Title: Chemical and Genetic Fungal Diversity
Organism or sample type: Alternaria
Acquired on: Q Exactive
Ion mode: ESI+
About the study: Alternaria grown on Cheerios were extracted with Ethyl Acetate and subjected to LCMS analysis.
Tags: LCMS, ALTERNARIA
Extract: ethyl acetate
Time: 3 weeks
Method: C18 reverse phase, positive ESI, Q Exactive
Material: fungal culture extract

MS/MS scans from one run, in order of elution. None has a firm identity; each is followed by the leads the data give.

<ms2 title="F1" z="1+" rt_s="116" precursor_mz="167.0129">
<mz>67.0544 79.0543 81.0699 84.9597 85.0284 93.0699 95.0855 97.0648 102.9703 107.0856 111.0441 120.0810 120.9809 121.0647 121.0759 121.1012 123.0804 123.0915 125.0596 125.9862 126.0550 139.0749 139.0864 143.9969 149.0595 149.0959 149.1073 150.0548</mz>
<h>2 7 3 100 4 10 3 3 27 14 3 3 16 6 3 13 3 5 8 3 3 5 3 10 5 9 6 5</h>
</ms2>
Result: Reads as calcium adduct ion (CaC5H7N2O2+). This scan alone may not settle the call.

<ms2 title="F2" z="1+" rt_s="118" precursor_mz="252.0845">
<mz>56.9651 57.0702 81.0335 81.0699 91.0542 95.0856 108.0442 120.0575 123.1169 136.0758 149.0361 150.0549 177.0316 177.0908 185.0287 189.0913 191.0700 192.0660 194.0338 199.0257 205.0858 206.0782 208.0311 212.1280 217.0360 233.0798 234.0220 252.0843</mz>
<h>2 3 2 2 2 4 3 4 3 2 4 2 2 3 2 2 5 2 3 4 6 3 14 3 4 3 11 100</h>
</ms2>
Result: Best ion formula, uncertain: C10H15NNaO5+. This ion alone may not settle the call.

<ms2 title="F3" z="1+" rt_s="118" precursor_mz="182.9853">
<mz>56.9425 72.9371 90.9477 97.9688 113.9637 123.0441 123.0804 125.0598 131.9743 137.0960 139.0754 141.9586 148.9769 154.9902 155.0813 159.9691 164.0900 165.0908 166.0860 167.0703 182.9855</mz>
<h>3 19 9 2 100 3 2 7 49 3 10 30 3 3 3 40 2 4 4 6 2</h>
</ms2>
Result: Likely inorganic or metal-containing ion.
